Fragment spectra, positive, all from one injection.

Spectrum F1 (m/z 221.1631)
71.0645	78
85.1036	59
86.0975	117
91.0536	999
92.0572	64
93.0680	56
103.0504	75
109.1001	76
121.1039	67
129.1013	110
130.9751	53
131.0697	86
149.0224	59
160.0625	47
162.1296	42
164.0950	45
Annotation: Tentative composition C13H21N2O+. This scan alone may not settle the call. Estimated probability 0.84. It comes off at 1339 s.
Peak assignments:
- 129.1013: C6H13N2O+ (loss of C7H8)
- 109.1001: C8H13+
- 91.0536: C7H7+

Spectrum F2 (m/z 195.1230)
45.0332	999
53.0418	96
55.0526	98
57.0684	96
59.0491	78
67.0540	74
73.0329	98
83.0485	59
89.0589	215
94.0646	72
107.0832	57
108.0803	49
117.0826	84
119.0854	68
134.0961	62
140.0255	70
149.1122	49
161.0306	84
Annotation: Ion C8H19O5+, likely [M+H]+ of C8H18O5; structure open. This scan alone may not settle the call. Estimated probability 0.72. It comes off at 1340 s.
Peak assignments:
- 89.0589: C4H9O2+
- 83.0485: C5H7O+
- 67.0540: C5H7+
- 59.0491: C3H7O+
- 45.0332: C2H5O+

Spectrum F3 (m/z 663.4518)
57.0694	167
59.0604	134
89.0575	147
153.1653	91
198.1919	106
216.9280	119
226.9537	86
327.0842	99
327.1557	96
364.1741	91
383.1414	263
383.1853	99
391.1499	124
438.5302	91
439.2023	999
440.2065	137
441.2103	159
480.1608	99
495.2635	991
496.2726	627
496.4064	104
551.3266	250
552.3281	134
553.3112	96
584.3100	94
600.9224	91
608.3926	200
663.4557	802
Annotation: Ion C42H64O4P+, likely [M+H]+ of C42H63O4P; structure open. Likely class: Organic phosphoric acids and derivatives. Estimated probability 0.82. It comes off at 1350 s.
Peak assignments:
- 663.4557: C42H64O4P+ (precursor)
- 551.3266: C34H48O4P+
- 496.2726: C30H41O4P+•
- 495.2635: C30H40O4P+
- 439.2023: C26H32O4P+
- 383.1414: C22H24O4P+
- 57.0694: C4H9+
Chance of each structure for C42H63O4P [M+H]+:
- Tris(2,4-di-tert-butylphenyl)phosphate, CC(C)(C)c1ccc(OP(=O)(Oc2ccc(C(C)(C)C)cc2C(C)(C)C)Oc2ccc(C(C)(C)C)cc2C(C)(C)C)c(C(C)(C)C)c1: 0.43
- tris(2,6-ditert-butylphenyl) phosphate, CC(C)(C)c1cccc(C(C)(C)C)c1OP(=O)(Oc1c(C(C)(C)C)cccc1C(C)(C)C)Oc1c(C(C)(C)C)cccc1C(C)(C)C: 0.12
- tris(2,5-ditert-butylphenyl) phosphate, CC(C)(C)c1ccc(C(C)(C)C)c(OP(=O)(Oc2cc(C(C)(C)C)ccc2C(C)(C)C)Oc2cc(C(C)(C)C)ccc2C(C)(C)C)c1: 0.05
- tris(2,3-ditert-butylphenyl) phosphate, CC(C)(C)c1cccc(OP(=O)(Oc2cccc(C(C)(C)C)c2C(C)(C)C)Oc2cccc(C(C)(C)C)c2C(C)(C)C)c1C(C)(C)C: 0.04
- something else: 0.36

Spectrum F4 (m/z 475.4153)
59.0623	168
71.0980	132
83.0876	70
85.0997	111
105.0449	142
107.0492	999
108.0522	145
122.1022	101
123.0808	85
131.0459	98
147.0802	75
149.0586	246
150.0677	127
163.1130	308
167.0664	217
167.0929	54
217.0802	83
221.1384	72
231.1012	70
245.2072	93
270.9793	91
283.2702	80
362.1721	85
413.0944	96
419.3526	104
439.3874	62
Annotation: Tentative composition C31H55O3+. Likely class: Fatty Acyls. Estimated probability 0.65. It comes off at 1356 s.
Peak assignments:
- 419.3526: C27H47O3+ (loss of C4H8)
- 150.0677: C9H10O2+•
- 149.0586: C9H9O2+
- 147.0802: C10H11O+
- 123.0808: C8H11O+
- 107.0492: C7H7O+
Chance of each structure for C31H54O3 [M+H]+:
- octadecyl 3-(3-tert-butyl-4-hydroxyphenyl)propanoate, CCCCCCCCCCCCCCCCCCOC(=O)CCc1ccc(O)c(C(C)(C)C)c1: 0.38
- something else: 0.62

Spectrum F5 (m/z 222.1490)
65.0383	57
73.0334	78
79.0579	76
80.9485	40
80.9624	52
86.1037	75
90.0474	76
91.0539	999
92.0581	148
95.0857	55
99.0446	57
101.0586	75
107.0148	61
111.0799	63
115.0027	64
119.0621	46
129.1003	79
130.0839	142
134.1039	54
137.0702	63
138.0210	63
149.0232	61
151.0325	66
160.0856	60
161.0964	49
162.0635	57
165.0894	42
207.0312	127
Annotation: Tentative composition C13H20NO2+. Estimated probability 0.83. It comes off at 1365 s.
Peak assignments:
- 161.0964: C11H13O+ (loss of C2H7NO)
- 111.0799: C7H11O+
- 101.0586: C5H9O2+
- 99.0446: C5H7O2+
- 95.0857: C7H11+
- 91.0539: C7H7+
- 65.0383: C5H5+

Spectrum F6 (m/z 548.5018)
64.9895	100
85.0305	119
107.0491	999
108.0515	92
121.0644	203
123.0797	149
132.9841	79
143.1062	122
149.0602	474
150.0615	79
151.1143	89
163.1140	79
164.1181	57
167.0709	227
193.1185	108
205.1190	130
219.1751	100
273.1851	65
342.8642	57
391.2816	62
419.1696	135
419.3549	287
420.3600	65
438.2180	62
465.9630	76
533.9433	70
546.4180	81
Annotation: Tentative composition C35H66NO3+. Estimated probability 0.82. It comes off at 1370 s.
Peak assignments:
- 273.1851: C18H25O2+
- 219.1751: C15H23O+
- 167.0709: C9H11O3+
- 149.0602: C9H9O2+
- 143.1062: C8H15O2+
- 123.0797: C8H11O+
- 121.0644: C8H9O+
- 107.0491: C7H7O+
Chance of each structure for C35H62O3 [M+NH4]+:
- Irganox 1076, CCCCCCCCCCCCCCCCCCOC(=O)CCc1cc(C(C)(C)C)c(O)c(C(C)(C)C)c1: 0.18
- hexacosyl 3-(4-hydroxyphenyl)propanoate, CCCCCCCCCCCCCCCCCCCCCCCCCCOC(=O)CCc1ccc(O)cc1: 0.07
- 3-(4-hydroxyphenyl)propyl hexacosanoate, CCCCCCCCCCCCCCCCCCCCCCCCCC(=O)OCCCc1ccc(O)cc1: 0.04
- something else: 0.71

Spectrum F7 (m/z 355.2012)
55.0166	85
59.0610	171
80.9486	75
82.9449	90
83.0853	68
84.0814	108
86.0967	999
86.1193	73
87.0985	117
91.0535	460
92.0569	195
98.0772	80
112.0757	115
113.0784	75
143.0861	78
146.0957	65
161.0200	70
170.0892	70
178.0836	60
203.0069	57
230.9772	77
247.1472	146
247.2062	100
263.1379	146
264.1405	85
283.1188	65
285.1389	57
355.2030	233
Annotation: Ion formula C21H27N2O3+; adduct and structure open. This scan alone may not settle the call. Estimated probability 0.93. It comes off at 1375 s.
Peak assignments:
- 355.2030: C21H27N2O3+ (precursor)
- 285.1389: C20H17N2+ (loss of CH10O3)
- 263.1379: C14H19N2O3+ (loss of C7H8)
- 247.1472: C19H19+
- 146.0957: C10H12N+
- 143.0861: C11H11+
- 112.0757: C6H10NO+
- 91.0535: C7H7+
- 86.0967: C5H12N+
- 84.0814: C5H10N+
- 83.0853: C6H11+
- 59.0610: C2H7N2+
- 55.0166: C3H3O+

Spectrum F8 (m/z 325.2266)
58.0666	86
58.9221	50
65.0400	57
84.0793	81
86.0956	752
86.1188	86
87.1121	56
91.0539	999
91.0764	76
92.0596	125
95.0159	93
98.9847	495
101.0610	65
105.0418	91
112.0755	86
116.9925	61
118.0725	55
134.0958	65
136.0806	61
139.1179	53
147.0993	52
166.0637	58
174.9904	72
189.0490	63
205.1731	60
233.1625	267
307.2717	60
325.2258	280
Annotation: Ion formula C21H29N2O+; adduct and structure open. This scan alone may not settle the call. Estimated probability 0.97. It comes off at 1376 s.
Peak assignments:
- 325.2258: C21H29N2O+ (precursor)
- 166.0637: C12H8N+
- 134.0958: C9H12N+
- 112.0755: C6H10NO+
- 91.0539: C7H7+
- 86.0956: C5H12N+

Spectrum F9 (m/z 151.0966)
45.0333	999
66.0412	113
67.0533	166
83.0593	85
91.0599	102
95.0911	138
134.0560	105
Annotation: Ion C6H15O4+, likely [M+H]+ of C6H14O4; structure open. This scan alone may not settle the call. Estimated probability 0.72. It comes off at 1382 s.
Peak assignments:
- 67.0533: C5H7+ (loss of CH8O4)
- 45.0333: C2H5O+
Chance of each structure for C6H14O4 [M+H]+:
- Triethylene glycol, OCCOCCOCCO: 0.22
- something else: 0.78

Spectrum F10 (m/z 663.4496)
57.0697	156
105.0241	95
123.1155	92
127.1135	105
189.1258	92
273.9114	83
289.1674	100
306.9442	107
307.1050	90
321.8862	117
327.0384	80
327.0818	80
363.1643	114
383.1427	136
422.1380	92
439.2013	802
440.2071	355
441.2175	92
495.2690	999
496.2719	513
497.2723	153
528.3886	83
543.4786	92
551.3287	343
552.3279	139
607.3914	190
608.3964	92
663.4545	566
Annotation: Ion formula C42H64O4P+; adduct and structure open. Likely class: Organic phosphoric acids and derivatives. Estimated probability 0.99. It comes off at 1390 s.
Peak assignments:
- 663.4545: C42H64O4P+ (precursor)
- 607.3914: C38H56O4P+ (loss of C4H8)
- 551.3287: C34H48O4P+
- 496.2719: C30H41O4P+•
- 441.2175: C26H34O4P+
- 439.2013: C26H32O4P+
- 189.1258: C13H17O+
- 123.1155: C9H15+
- 57.0697: C4H9+

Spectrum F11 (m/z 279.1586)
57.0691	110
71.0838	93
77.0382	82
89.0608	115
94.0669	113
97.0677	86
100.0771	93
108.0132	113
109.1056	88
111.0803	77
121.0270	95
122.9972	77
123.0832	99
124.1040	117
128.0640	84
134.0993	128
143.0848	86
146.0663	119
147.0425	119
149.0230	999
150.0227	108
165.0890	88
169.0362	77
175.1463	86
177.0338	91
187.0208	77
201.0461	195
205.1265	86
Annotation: Tentatively Dibutyl phthalate, CCCCOC(=O)c1ccccc1C(=O)OCCCC or a related isomer (C16H22O4, [M+H]+). It comes off at 1393 s.

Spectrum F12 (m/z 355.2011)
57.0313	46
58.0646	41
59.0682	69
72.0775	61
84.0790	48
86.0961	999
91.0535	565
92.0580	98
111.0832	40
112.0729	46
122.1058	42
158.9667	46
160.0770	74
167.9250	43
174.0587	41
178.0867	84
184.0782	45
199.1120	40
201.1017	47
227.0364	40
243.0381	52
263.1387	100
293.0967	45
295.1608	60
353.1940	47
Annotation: Tentative composition C21H27N2O3+. This scan alone may not settle the call. Estimated probability 0.79. It comes off at 1402 s.
Peak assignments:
- 263.1387: C14H19N2O3+ (loss of C7H8)
- 201.1017: C12H13N2O+
- 199.1120: C14H15O+
- 178.0867: C10H12NO2+
- 91.0535: C7H7+
- 86.0961: C5H12N+
- 58.0646: C3H8N+

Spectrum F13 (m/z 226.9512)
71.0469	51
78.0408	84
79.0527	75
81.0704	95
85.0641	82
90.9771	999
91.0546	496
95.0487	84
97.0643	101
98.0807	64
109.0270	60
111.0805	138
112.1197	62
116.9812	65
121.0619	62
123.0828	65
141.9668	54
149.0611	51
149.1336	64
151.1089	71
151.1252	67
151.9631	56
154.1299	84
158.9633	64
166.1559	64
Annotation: No confident match or formula. It comes off at 1403 s.

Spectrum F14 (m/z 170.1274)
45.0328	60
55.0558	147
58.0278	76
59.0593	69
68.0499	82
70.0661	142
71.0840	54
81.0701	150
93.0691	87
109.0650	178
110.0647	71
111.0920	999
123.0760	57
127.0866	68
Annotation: Ion C8H16N3O+, likely [M+H]+ of C8H15N3O; structure open. Estimated probability 0.73. It comes off at 1408 s.
Peak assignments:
- 127.0866: C6H11N2O+ (loss of C2H5N)
- 111.0920: C6H11N2+ (loss of C2H5NO)
- 109.0650: C7H9O+ (loss of CH7N3)
- 93.0691: C7H9+ (loss of CH7N3O)
- 81.0701: C6H9+ (loss of C2H7N3O)
- 70.0661: C4H8N+
- 68.0499: C4H6N+
- 59.0593: C2H7N2+
- 58.0278: C2H4NO+
- 45.0328: C2H5O+

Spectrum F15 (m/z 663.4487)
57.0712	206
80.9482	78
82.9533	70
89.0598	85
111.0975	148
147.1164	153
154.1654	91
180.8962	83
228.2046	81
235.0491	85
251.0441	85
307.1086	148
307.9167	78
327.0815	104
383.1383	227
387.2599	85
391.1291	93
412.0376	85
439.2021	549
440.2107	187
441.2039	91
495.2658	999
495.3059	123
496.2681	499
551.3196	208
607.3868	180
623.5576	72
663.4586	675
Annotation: Neutral losses: C4H8 to 607.3868. Fragments with one fitting formula: 147.1164 C11H15+, 89.0598 C4H9O2+. It comes off at 1416 s.

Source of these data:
Source: Nepenthes x ventrata
MS platform: Bruker Daltonics maXis series
Preparation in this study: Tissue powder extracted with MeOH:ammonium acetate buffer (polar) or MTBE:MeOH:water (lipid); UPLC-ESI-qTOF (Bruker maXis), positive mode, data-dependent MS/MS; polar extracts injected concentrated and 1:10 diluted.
Extract: non-polar (MTBE)
Treatment: fed Drosophila melanogaster
Material: leaf blade
Method: diluted 1:10 injection, positive mode
Time: 72 h
Title: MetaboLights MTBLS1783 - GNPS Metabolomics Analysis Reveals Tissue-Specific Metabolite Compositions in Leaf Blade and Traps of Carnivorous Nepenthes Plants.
